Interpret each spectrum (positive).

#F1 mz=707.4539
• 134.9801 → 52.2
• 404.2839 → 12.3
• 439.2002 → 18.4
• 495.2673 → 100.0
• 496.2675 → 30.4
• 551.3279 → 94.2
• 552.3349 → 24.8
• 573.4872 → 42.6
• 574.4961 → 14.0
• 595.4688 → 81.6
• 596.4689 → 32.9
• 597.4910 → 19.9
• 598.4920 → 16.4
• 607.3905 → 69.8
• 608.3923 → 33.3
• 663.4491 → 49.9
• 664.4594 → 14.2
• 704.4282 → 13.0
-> Best ion formula, uncertain: C38H69NaO8P+. Much of the strong signal is not assigned to this ion. RT 15.9 min.

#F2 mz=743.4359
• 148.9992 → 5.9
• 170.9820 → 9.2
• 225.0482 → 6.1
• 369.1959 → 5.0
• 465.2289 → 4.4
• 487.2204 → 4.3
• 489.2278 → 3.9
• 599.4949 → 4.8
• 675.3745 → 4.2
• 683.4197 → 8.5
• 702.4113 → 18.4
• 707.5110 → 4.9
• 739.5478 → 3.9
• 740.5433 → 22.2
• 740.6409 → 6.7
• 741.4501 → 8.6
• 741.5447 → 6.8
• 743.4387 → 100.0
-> Neutral losses: C2H4O2 to 683.4197, C5H8 to 675.3745. Formula: undetermined. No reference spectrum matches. RT 16.5 min.

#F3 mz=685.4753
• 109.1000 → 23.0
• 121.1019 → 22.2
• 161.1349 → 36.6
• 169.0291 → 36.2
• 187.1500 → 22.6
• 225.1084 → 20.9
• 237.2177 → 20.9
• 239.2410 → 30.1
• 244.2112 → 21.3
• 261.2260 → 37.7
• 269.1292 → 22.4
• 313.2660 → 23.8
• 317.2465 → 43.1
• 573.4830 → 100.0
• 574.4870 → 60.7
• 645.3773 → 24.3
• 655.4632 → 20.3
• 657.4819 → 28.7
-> Neutral losses: CO to 657.4819. Formula: undetermined. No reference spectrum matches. RT 14.9 min.

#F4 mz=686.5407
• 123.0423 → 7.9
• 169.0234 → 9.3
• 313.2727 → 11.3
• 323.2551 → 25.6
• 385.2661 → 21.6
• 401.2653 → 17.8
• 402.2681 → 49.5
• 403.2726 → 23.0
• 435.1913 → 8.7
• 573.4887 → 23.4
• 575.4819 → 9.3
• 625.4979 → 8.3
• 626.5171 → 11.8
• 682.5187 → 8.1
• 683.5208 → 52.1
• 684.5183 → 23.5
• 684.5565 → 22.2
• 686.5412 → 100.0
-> Small ions: 169.0234 C6H5N2O4+. Formula: undetermined. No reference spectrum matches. RT 16.4 min.

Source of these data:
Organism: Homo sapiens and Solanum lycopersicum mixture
Mass spectrometer: maXis
Extract: 70/30 methanol/water, SPE Oasis HLB
Material: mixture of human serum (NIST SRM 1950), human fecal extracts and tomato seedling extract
Serum percent: 0
Title: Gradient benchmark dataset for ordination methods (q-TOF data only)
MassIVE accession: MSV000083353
